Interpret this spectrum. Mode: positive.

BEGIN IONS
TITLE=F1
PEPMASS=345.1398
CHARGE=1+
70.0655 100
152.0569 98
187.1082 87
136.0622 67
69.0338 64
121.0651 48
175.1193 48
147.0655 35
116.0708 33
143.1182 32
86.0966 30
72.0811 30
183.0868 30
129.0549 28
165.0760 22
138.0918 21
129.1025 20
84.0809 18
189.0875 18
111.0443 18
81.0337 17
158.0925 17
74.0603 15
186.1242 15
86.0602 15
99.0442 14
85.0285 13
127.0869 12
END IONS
Neutral losses: C6H10O5 to 183.0868, C6H12O6 to 165.0760. Low-mass fragments fit 165.0760 C6H13O5+, 158.0925 C6H12N3O2+, 147.0655 C6H11O4+, 143.1182 C7H15N2O+, 138.0918 C8H12NO+, 136.0622 C5H6N5+, 129.1025 C6H13N2O+, 129.0549 C6H9O3+, 127.0869 C6H11N2O+, 121.0651 C8H9O+, 116.0708 C5H10NO2+, 111.0443 C6H7O2+, 99.0442 C5H7O2+, 86.0966 C5H12N+, 86.0602 C4H8NO+, 85.0285 C4H5O2+, 84.0809 C5H10N+, 81.0337 C5H5O+, 74.0603 C3H8NO+, 72.0811 C4H10N+, 70.0655 C4H8N+, 69.0338 C4H5O+. Elutes at 0.3 min.

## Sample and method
Organism: Homo sapiens
Mass spectrometer: Q Exactive
Preparation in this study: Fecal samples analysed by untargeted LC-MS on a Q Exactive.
Material: feces
Clinical group: inflammatory bowel disease
Dataset: IBD Stool Samples Metabolomics
